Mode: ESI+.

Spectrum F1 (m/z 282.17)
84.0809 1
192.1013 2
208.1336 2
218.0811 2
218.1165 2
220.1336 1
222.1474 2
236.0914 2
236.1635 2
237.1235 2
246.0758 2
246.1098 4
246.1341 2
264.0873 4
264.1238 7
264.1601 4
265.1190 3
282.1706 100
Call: Small ions: 84.0809 C5H10N+. Retention 2.5 min.

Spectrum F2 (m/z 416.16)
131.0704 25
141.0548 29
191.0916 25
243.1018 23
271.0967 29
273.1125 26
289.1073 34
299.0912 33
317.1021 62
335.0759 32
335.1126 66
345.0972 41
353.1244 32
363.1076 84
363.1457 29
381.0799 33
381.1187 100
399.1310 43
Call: Small ions: 141.0548 C7H9O3+, 131.0704 C6H11O3+. Retention 2.5 min.

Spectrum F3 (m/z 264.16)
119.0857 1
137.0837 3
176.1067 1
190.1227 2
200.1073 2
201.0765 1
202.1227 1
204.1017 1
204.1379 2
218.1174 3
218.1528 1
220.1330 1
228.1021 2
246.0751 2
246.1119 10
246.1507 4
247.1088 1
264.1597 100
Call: Small ions: 119.0857 C9H11+. Retention 2.5 min.

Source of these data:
Source given for the study: environmental samples
Acquired on: Q Exactive
Preparation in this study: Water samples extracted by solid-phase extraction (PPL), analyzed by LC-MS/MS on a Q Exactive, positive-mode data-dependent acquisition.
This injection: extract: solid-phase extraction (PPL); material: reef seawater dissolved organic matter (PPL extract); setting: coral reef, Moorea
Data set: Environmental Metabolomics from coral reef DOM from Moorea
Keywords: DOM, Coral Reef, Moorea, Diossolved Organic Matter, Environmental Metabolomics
